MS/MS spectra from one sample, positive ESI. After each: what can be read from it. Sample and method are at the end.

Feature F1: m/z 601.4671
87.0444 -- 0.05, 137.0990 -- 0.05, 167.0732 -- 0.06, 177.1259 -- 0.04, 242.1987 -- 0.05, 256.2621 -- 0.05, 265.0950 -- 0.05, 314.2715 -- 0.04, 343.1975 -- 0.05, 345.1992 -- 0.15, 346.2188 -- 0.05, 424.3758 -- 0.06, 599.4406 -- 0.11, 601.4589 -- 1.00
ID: Ion formula probably C32H66NaO8+. This ion alone may not settle the call. RT 516 s.

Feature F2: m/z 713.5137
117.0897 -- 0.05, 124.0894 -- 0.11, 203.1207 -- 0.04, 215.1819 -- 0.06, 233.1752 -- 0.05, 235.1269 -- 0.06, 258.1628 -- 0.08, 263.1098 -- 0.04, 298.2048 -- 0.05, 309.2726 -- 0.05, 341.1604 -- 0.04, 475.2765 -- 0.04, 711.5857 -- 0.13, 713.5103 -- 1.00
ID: Ion formula probably C38H74NaO10+. This ion alone may not settle the call. RT 548 s.

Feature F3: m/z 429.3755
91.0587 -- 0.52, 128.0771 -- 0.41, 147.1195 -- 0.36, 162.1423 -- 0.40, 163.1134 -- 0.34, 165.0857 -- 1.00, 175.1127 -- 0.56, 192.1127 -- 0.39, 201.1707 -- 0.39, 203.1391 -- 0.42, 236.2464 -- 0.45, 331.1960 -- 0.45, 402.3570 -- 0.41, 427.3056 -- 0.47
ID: Ion formula probably C29H49O2+. This scan alone may not settle the call. RT 549 s.

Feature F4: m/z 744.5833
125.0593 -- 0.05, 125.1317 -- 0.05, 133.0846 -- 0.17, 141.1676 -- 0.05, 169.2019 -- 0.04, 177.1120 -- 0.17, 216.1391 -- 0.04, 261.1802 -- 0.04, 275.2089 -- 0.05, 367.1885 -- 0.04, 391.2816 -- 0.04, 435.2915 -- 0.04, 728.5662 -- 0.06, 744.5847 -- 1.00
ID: Ion formula probably C38H82NO12+. (p = 0.58). RT 474 s.
Peaks:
- 125.0593 = C7H9O2+
- 125.1317 = C9H17+
- 133.0846 = C6H13O3+
- 177.1120 = C8H17O4+
- 216.1391 = C14H18NO+
- 391.2816 = C24H39O4+
- 744.5847 = C38H82NO12+ (precursor)

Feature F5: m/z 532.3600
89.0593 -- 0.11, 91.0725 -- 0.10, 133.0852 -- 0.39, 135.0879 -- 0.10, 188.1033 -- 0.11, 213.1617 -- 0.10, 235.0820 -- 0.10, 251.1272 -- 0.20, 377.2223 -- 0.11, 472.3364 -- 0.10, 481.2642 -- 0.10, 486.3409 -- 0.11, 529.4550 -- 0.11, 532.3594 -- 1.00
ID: Losses from the precursor: C2H4O2 to 472.3364. Fragments with one fitting formula: 89.0593 C4H9O2+. Possible markers: 89.0593 (polyethylene glycol unit). No formula scored well. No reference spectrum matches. RT 502 s.

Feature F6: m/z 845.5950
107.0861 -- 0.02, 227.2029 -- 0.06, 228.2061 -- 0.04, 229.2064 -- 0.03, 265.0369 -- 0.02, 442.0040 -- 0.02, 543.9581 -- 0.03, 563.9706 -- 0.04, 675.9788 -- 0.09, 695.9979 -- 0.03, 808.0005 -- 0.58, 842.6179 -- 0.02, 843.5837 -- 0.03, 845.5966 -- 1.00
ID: Composition C44H86NaO13+; not identified further. This ion alone may not settle the call. RT 538 s.

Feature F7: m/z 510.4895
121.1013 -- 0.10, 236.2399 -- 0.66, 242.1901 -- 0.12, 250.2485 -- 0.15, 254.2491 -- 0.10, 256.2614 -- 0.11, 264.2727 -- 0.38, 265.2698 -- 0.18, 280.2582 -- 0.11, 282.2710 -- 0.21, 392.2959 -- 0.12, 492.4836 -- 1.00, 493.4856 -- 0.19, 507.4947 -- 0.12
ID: Ion formula probably C32H64NO3+. Some main peaks are unassigned, so the spectrum may be mixed. RT 561 s.

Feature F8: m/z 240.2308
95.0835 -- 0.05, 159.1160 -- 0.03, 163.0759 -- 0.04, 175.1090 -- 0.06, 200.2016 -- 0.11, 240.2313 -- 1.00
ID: Ion C15H30NO+, likely [M+H]+ of C15H29NO; structure open. RT 533 s.

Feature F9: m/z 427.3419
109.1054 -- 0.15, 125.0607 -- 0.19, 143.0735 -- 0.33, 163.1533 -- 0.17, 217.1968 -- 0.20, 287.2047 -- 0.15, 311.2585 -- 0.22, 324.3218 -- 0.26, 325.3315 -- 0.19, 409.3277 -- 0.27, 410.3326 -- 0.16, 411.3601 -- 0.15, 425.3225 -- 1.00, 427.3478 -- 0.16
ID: Ion formula probably C25H47O5+. RT 498 s.

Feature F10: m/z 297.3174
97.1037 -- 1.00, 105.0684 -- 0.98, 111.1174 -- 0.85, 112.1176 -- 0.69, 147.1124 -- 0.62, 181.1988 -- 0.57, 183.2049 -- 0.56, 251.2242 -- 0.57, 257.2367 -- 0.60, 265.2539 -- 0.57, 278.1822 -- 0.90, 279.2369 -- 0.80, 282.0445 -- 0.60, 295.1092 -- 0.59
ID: Ion formula probably C20H41O+. This scan alone may not settle the call. Some main peaks are unassigned, so the spectrum may be mixed. RT 520 s.

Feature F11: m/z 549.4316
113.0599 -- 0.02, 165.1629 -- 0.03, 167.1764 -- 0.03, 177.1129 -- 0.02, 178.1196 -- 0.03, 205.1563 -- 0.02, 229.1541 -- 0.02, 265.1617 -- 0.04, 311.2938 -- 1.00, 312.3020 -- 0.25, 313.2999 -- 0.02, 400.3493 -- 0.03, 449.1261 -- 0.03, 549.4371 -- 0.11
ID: Ion C30H61O8+, likely [M+H]+ of C30H60O8; structure open. This scan alone may not settle the call. (p = 0.74). RT 494 s.
Candidates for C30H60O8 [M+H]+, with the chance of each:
- CCCCCCCCCCCCCCCCCC(=O)OCCOCCOCCOCCOCCOCCO (0.23)
- none of these (0.77)
Peaks:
- 311.2938 = C20H39O2+
- 549.4371 = C30H61O8+ (precursor)

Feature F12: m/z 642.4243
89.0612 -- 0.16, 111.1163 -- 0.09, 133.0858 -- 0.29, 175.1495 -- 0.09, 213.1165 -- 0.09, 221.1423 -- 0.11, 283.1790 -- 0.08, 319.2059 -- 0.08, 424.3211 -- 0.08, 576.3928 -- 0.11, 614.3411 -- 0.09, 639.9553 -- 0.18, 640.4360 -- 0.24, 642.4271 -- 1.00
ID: Fragments with one fitting formula: 111.1163 C8H15+. No formula scored well. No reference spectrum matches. RT 495 s.

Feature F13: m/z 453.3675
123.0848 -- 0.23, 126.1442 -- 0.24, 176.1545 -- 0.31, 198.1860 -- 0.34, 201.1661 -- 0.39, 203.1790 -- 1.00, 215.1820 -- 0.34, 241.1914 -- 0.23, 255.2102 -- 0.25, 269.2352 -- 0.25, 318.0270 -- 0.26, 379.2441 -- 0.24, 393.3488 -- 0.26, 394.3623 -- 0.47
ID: Losses from the precursor: C2H4O2 to 393.3488. No formula scored well. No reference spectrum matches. RT 540 s.

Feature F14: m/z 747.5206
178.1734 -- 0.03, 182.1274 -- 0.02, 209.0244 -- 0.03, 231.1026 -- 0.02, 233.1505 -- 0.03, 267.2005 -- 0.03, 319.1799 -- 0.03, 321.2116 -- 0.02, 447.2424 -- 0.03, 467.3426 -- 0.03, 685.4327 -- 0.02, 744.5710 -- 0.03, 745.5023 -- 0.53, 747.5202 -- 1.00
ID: Ion formula probably C38H76NaO12+. This scan alone may not settle the call. RT 491 s.

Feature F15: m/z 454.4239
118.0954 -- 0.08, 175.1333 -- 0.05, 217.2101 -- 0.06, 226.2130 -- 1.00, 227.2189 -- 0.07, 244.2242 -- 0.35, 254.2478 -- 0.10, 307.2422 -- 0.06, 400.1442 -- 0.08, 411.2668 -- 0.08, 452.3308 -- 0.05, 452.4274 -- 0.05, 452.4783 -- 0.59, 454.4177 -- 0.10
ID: Ion formula probably C28H56NO3+. This scan alone may not settle the call. Some main peaks are unassigned, so the spectrum may be mixed. RT 551 s.

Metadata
Source: Homo sapiens
Mass spectrometer: maXis
Preparation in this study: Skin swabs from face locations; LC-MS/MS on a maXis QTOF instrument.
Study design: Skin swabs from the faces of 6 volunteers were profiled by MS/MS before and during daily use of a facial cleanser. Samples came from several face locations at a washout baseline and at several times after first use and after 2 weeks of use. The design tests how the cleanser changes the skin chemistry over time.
Time: day 1, 24 hours after first use
Treatment: Colgate facial cleanser
Material: facial skin swab
Data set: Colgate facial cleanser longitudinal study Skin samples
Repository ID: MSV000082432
